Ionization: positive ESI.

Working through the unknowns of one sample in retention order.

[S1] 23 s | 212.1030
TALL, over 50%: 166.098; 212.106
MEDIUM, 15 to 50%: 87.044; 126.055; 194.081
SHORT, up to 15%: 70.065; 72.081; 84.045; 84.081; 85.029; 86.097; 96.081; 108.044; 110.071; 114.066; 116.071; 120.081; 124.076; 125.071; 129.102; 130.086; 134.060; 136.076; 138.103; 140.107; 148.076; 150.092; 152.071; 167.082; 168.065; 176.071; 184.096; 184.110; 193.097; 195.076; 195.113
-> Precursor loses CH2O2 to 166.098. By mass alone: 152.071 C8H10NO2+, 138.103 C7H12N3+, 130.086 C6H12NO2+, 126.055 C6H8NO2+, 125.071 C6H9N2O+, 120.081 C8H10N+, 114.066 C4H8N3O+, 87.044 C4H7O2+, 86.097 C5H12N+, 84.081 C5H10N+, 70.065 C4H8N+. Formula: undetermined. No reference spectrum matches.

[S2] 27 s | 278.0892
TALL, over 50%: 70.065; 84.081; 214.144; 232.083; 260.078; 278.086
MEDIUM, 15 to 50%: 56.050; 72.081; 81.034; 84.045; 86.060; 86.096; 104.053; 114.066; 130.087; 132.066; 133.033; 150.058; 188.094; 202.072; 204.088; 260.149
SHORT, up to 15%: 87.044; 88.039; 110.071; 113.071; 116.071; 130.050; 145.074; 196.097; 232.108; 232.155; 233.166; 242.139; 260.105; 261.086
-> Precursor loses H2O to 260.078, CH2O2 to 232.083, C2H2O3 to 204.088. By mass alone: 132.066 C5H10NO3+, 130.087 C6H12NO2+, 130.050 C5H8NO3+, 116.071 C5H10NO2+, 113.071 C5H9N2O+, 110.071 C5H8N3+, 88.039 C3H6NO2+, 87.044 C4H7O2+, 86.096 C5H12N+, 86.060 C4H8NO+, 84.081 C5H10N+, 84.045 C4H6NO+, 81.034 C5H5O+, 72.081 C4H10N+, 70.065 C4H8N+, 56.050 C3H6N+. Ranked ion formulas (unconfirmed): C11H20NO3S2+, score 0.49. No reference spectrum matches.

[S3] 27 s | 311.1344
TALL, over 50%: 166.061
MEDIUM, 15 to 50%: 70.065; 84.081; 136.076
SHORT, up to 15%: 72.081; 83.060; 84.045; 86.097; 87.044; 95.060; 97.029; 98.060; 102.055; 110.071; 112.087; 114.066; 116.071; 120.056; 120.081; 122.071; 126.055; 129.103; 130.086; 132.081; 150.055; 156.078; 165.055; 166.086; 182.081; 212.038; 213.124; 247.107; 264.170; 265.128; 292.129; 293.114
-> Ion formula probably C13H19N4O5+.
Annotated peaks: 213.124 C10H17N2O3+ (C3H2N2O2 lost); 182.081 C9H12NO3+; 166.086 C9H12NO2+; 166.061 C7H8N3O2+; 165.055 C9H9O3+; 156.078 C6H10N3O2+; 136.076 C8H10NO+; 132.081 C9H10N+; 130.086 C6H12NO2+; 126.055 C6H8NO2+; 122.071 C6H8N3+; 120.081 C8H10N+; 120.056 C6H6N3+; 116.071 C5H10NO2+; 114.066 C4H8N3O+; 112.087 C5H10N3+; 110.071 C5H8N3+; 102.055 C4H8NO2+; 98.060 C5H8NO+; 87.044 C4H7O2+; 86.097 C5H12N+; 84.081 C5H10N+; 84.045 C4H6NO+; 83.060 C4H7N2+; 72.081 C4H10N+; 70.065 C4H8N+

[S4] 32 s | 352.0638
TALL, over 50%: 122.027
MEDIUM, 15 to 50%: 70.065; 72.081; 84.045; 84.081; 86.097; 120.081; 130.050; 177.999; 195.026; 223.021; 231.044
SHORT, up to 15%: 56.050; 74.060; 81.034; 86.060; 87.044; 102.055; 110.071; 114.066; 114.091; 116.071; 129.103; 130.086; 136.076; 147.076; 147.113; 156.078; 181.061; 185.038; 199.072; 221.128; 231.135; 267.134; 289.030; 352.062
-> Precursor loses C5H7NO3 to 223.021. By mass alone: 130.086 C6H12NO2+, 130.050 C5H8NO3+, 129.103 C6H13N2O+, 120.081 C8H10N+, 116.071 C5H10NO2+, 114.066 C4H8N3O+, 110.071 C5H8N3+, 86.097 C5H12N+, 86.060 C4H8NO+, 84.081 C5H10N+, 84.045 C4H6NO+, 72.081 C4H10N+, 70.065 C4H8N+. Ranked ion formulas (unconfirmed): C11H18N3O6S2+, score 0.41. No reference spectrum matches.

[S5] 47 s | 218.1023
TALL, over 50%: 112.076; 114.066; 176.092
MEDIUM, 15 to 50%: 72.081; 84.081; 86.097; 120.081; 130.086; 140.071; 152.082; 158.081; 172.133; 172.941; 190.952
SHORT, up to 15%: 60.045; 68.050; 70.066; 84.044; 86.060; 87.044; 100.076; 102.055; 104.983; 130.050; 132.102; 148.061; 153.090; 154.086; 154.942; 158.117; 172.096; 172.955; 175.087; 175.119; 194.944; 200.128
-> Ion C9H16NO5+, likely [M+H]+ of C9H15NO5; structure open. Likely class: Carboxylic acids and derivatives.
Structure candidates for C9H15NO5 [M+H]+, most likely first: 12% 2-acetamidoheptanedioic acid, CC(=O)NC(CCCCC(=O)O)C(=O)O (in silico); 88% none of these
Annotated peaks: 176.092 C7H14NO4+ (C2H2O lost); 172.096 C8H14NO3+ (CH2O2 lost); 158.081 C7H12NO3+ (C2H4O2 lost); 148.061 C5H10NO4+ (C4H6O lost); 140.071 C7H10NO2+ (C2H6O3 lost); 132.102 C6H14NO2+ (C3H2O3 lost); 130.086 C6H12NO2+ (C3H4O3 lost); 130.050 C5H8NO3+ (C4H8O2 lost); 120.081 C8H10N+ (CH6O5 lost); 112.076 C6H10NO+; 104.983 C2HO5+; 102.055 C4H8NO2+; 100.076 C5H10NO+; 87.044 C4H7O2+; 86.097 C5H12N+; 86.060 C4H8NO+; 84.081 C5H10N+; 84.044 C4H6NO+; 72.081 C4H10N+; 70.066 C4H8N+; 68.050 C4H6N+; 60.045 C2H6NO+

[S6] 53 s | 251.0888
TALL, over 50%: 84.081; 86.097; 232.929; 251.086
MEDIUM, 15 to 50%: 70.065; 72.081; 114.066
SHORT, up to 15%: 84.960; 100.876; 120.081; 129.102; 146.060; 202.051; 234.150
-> By mass alone: 120.081 C8H10N+, 114.066 C4H8N3O+, 86.097 C5H12N+, 84.081 C5H10N+, 72.081 C4H10N+, 70.065 C4H8N+. Formula: undetermined. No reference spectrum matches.

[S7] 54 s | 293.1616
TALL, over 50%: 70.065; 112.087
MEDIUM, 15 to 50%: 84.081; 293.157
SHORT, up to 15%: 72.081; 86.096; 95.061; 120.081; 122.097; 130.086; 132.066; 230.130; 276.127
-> By mass alone: 130.086 C6H12NO2+, 122.097 C8H12N+, 120.081 C8H10N+, 112.087 C5H10N3+, 95.061 C5H7N2+, 86.096 C5H12N+, 84.081 C5H10N+, 70.065 C4H8N+. Formula: undetermined. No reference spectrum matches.

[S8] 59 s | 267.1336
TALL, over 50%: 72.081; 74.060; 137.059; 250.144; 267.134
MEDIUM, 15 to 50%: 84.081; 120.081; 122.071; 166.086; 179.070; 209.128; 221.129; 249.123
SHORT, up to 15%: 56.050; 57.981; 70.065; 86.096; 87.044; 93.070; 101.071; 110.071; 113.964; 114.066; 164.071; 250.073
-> Likely H-Thr-Phe-OH, CC(O)C(N)C(=O)NC(Cc1ccccc1)C(=O)O or a close isomer (C13H18N2O4, [M+H]+). Likely class: Carboxylic acids and derivatives.
Structure candidates for C13H18N2O4 [M+H]+, most likely first: 80% H-Thr-Phe-OH, CC(O)C(N)C(=O)NC(Cc1ccccc1)C(=O)O; 20% none of these
Annotated peaks: 267.134 C13H19N2O4+ (precursor); 249.123 C13H17N2O3+ (H2O lost); 221.129 C12H17N2O2+ (CH2O2 lost); 209.128 C11H17N2O2+ (C2H2O2 lost); 179.070 C10H11O3+ (C3H8N2O lost); 166.086 C9H12NO2+; 164.071 C9H10NO2+; 137.059 C8H9O2+; 120.081 C8H10N+; 101.071 C4H9N2O+; 93.070 C7H9+; 87.044 C4H7O2+; 86.096 C5H12N+; 84.081 C5H10N+; 74.060 C3H8NO+; 72.081 C4H10N+; 70.065 C4H8N+; 56.050 C3H6N+
